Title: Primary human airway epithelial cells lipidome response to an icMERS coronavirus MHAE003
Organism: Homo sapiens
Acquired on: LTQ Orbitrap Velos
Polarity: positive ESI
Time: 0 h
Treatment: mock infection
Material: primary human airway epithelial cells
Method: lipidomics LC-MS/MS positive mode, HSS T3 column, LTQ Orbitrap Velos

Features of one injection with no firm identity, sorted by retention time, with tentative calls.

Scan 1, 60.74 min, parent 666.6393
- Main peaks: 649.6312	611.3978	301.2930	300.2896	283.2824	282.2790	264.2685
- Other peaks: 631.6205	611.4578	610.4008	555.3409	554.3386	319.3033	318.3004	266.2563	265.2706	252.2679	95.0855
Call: Composition C42H84NO4+; not identified further.

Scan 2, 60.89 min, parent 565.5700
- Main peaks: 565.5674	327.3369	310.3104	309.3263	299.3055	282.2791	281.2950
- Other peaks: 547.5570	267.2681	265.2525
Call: Likely N-[2-(hexadecanoylamino)ethyl]octadecanamide, CCCCCCCCCCCCCCCCCC(=O)NCCNC(=O)CCCCCCCCCCCCCCC or a close isomer (C36H72N2O2, [M+H]+). Estimated probability 0.72.
Fragment ions: 565.5674 C36H73N2O2+ (precursor); 547.5570 C36H71N2O+ loss of H2O; 327.3369 C20H43N2O+; 310.3104 C20H40NO+; 309.3263 C20H41N2+; 299.3055 C18H39N2O+; 282.2791 C18H36NO+; 281.2950 C18H37N2+; 267.2681 C18H35O+; 265.2525 C18H33O+
Structure candidates for C36H72N2O2 [M+H]+, most likely first: 0.72 N-[2-(hexadecanoylamino)ethyl]octadecanamide, CCCCCCCCCCCCCCCCCC(=O)NCCNC(=O)CCCCCCCCCCCCCCC; 0.28 something else

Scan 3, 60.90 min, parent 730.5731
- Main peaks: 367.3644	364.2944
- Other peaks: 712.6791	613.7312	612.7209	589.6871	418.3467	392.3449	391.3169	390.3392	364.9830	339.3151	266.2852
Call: Composition C41H81NO7P+; not identified further. This scan alone may not settle the call.

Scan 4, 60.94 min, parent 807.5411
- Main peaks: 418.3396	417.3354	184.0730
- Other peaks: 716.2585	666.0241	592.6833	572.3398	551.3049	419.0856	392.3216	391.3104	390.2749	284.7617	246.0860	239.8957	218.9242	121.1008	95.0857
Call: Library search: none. No formula scored well. Small ions: 121.1008 C9H13+, 95.0857 C7H11+.

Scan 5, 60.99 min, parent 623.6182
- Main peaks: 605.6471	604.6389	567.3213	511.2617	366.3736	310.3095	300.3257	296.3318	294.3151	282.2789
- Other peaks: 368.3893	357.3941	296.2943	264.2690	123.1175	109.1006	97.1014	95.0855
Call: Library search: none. No formula scored well. Small ions: 123.1175 C9H15+, 109.1006 C8H13+, 97.1014 C7H13+, 95.0855 C7H11+.

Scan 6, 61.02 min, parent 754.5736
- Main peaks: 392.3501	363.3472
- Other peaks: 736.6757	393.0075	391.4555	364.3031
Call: Composition C43H81NO7P+; not identified further. Likely class: Glycerophospholipids. This scan alone may not settle the call. Estimated probability 0.97.
Fragment ions: 392.3501 C25H46NO2+

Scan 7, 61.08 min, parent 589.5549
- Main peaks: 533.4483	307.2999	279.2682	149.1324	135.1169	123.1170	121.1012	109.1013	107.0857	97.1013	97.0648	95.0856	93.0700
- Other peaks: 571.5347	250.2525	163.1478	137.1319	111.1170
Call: Likely formula C39H72O3 ([M+H]+, ion C39H73O3+). Estimated probability 0.88.
Fragment ions: 307.2999 C21H39O+; 279.2682 C19H35O+; 163.1478 C12H19+; 149.1324 C11H17+; 137.1319 C10H17+; 135.1169 C10H15+; 123.1170 C9H15+; 121.1012 C9H13+; 111.1170 C8H15+; 109.1013 C8H13+; 107.0857 C8H11+; 97.1013 C7H13+; 97.0648 C6H9O+; 95.0856 C7H11+; 93.0700 C7H9+

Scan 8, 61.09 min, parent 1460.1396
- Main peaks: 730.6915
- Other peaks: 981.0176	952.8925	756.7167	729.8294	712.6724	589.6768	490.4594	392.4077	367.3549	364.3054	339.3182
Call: Composition C82H161N2O14P2+; not identified further. Another ion of the same compound would help confirm this. Some main peaks are unassigned, so the spectrum may be mixed.

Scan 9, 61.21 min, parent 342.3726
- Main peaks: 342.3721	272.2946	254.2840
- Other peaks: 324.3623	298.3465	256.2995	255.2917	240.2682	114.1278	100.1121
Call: Composition C22H48NO+; not identified further. This scan alone may not settle the call. Estimated probability 0.96.
Fragment ions: 342.3721 C22H48NO+ (precursor); 324.3623 C22H46N+ loss of H2O; 272.2946 C17H38NO+ loss of C5H10; 256.2995 C17H38N+ loss of C5H10O; 254.2840 C17H36N+ loss of C5H12O

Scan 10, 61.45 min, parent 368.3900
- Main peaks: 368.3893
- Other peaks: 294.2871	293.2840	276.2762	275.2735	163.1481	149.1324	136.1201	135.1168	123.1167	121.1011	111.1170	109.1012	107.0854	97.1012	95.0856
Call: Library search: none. Formula candidates: C24H50NO+, score 0.31. Small ions: 163.1481 C12H19+, 149.1324 C11H17+, 135.1168 C10H15+, 123.1167 C9H15+, 121.1011 C9H13+, 111.1170 C8H15+, 109.1012 C8H13+, 107.0854 C8H11+, 97.1012 C7H13+, 95.0856 C7H11+.

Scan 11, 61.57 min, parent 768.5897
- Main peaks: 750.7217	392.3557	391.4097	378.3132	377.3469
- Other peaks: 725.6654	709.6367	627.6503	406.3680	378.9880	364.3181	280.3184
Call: A weak lead: PC 36:2, C44H84NO8P, [M+H-H2O]+. Estimated probability 0.68.
Fragment ions: 406.3680 C26H48NO2+

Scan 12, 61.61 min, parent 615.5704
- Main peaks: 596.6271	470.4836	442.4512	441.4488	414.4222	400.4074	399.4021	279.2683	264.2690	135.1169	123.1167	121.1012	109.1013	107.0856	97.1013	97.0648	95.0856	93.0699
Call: Best ion formula, uncertain: C41H75O3+. Estimated probability 0.51.
Fragment ions: 470.4836 C34H62+•; 442.4512 C32H58+•; 414.4222 C30H54+•; 400.4074 C29H52+•; 279.2683 C19H35O+; 135.1169 C10H15+; 123.1167 C9H15+; 121.1012 C9H13+; 109.1013 C8H13+; 107.0856 C8H11+; 97.1013 C7H13+; 97.0648 C6H9O+; 95.0856 C7H11+; 93.0699 C7H9+
Structure candidates for C41H74O3 [M+H]+, most likely first: 0.38 CCCCCC=CCC=CCCCCCCCCC1(CCCCCCCCC=CCC=CCCCCC)OCC(CCO)O1; 0.62 something else

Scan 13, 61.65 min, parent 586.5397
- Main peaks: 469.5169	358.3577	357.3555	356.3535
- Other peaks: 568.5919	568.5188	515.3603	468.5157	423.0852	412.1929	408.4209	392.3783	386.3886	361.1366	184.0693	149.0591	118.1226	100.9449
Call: Best ion formula, uncertain: C35H72NO5+.

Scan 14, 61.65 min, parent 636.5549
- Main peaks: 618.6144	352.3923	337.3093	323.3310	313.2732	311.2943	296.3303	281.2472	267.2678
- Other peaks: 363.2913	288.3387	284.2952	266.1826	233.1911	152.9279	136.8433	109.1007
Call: Best ion formula, uncertain: C39H74NO5+. Estimated probability 0.58.
Fragment ions: 363.2913 C23H39O3+; 352.3923 C24H50N+; 337.3093 C22H41O2+; 323.3310 C22H43O+; 313.2732 C19H37O3+; 311.2943 C20H39O2+; 296.3303 C20H42N+; 284.2952 C18H38NO+; 281.2472 C18H33O2+; 267.2678 C18H35O+; 233.1911 C16H25O+; 109.1007 C8H13+

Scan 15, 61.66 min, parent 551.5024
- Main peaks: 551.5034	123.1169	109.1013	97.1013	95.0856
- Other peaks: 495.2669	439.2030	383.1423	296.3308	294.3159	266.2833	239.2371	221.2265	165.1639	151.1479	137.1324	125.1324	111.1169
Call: Composition C35H67O4+; not identified further. Likely class: Glycerolipids. Estimated probability 1.00.
Fragment ions: 551.5034 C35H67O4+ (precursor); 239.2371 C16H31O+; 151.1479 C11H19+; 137.1324 C10H17+; 123.1169 C9H15+; 111.1169 C8H15+; 109.1013 C8H13+; 97.1013 C7H13+; 95.0856 C7H11+

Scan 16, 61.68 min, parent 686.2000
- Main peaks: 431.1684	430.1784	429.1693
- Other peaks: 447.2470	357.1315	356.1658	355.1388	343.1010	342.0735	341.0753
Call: Reads as siloxane background ion. This scan alone may not settle the call. Estimated probability 0.93.

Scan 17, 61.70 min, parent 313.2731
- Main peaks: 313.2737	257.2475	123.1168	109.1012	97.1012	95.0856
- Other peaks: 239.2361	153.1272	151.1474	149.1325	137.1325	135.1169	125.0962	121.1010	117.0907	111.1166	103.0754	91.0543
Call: Probably MG 16:0, C19H38O4, as [M+H-H2O]+. Estimated probability 0.72.
Fragment ions: 313.2737 C19H37O3+ (precursor); 257.2475 C16H33O2+ loss of C3H4O; 239.2361 C16H31O+ loss of C3H6O2; 137.1325 C10H17+ loss of C9H20O3; 123.1168 C9H15+ loss of C10H22O3; 117.0907 C6H13O2+ loss of C13H24O; 111.1166 C8H15+; 109.1012 C8H13+; 103.0754 C5H11O2+; 97.1012 C7H13+; 95.0856 C7H11+

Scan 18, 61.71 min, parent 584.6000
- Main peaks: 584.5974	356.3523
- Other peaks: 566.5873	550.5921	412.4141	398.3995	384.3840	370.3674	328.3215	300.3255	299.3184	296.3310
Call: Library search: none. Formula candidates: C37H78NO3+, score 0.72. The first would be C37H77NO3 as [M+H]+. Under C37H78NO3+: assigned ions: 566.5873 C37H76NO2+, 384.3840 C24H50NO2+, 370.3674 C23H48NO2+, 356.3523 C22H46NO2+, 296.3310 C20H42N+.

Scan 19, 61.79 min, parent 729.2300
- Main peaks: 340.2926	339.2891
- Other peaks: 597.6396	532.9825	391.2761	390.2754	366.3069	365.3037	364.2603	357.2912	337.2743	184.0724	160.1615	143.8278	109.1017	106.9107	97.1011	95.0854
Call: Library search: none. No formula scored well. Small ions: 109.1017 C8H13+, 97.1011 C7H13+, 95.0854 C7H11+.

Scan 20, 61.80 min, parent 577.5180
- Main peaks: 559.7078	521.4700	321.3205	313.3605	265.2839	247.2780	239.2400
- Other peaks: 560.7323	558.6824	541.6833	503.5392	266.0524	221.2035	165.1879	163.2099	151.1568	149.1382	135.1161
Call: Best ion formula, uncertain: C37H69O4+.

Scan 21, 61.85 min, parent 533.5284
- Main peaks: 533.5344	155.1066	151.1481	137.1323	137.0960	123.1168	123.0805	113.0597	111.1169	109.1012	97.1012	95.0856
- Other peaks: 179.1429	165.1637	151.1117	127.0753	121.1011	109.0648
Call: Likely formula C36H68O2 ([M+H]+, ion C36H69O2+). Estimated probability 0.89.
Fragment ions: 533.5344 C36H69O2+ (precursor); 179.1429 C12H19O+; 165.1637 C12H21+; 155.1066 C9H15O2+; 151.1481 C11H19+; 151.1117 C10H15O+; 137.1323 C10H17+; 137.0960 C9H13O+; 127.0753 C7H11O2+; 123.1168 C9H15+; 123.0805 C8H11O+; 121.1011 C9H13+; 113.0597 C6H9O2+; 111.1169 C8H15+; 109.1012 C8H13+; 109.0648 C7H9O+; 97.1012 C7H13+; 95.0856 C7H11+

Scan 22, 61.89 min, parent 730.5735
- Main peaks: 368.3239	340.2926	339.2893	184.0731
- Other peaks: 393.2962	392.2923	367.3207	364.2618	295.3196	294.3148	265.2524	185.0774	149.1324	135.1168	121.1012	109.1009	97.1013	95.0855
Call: Composition C41H81NO7P+; not identified further. Estimated probability 0.97.
Fragment ions: 367.3207 C23H43O3+; 339.2893 C21H39O3+; 294.3148 C20H40N+; 184.0731 C5H15NO4P+; 121.1012 C9H13+; 109.1009 C8H13+; 95.0855 C7H11+

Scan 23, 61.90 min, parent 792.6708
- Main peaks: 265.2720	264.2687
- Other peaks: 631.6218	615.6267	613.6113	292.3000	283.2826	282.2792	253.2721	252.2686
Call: A weak lead: HexCer 42:2;O2, C48H91NO8, [M+H-H2O]+. Estimated probability 0.70.
Fragment ions: 282.2792 C18H36NO+; 264.2687 C18H34N+; 252.2686 C17H34N+

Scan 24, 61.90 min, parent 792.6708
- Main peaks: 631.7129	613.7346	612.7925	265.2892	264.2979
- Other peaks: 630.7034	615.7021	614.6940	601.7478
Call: Composition C48H90NO7+; not identified further. This scan alone may not settle the call. Some main peaks are unassigned, so the spectrum may be mixed.

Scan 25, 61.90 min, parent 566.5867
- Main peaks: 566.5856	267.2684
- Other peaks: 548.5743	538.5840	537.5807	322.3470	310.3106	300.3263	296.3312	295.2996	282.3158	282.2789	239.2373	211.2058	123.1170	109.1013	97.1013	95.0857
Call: Likely formula C37H75NO2 ([M+H]+, ion C37H76NO2+). This scan alone may not settle the call. Estimated probability 0.84.
Fragment ions: 566.5856 C37H76NO2+ (precursor); 548.5743 C37H74NO+ loss of H2O; 310.3106 C20H40NO+; 300.3263 C19H42NO+; 296.3312 C20H42N+; 267.2684 C18H35O+; 239.2373 C16H31O+; 109.1013 C8H13+; 95.0857 C7H11+
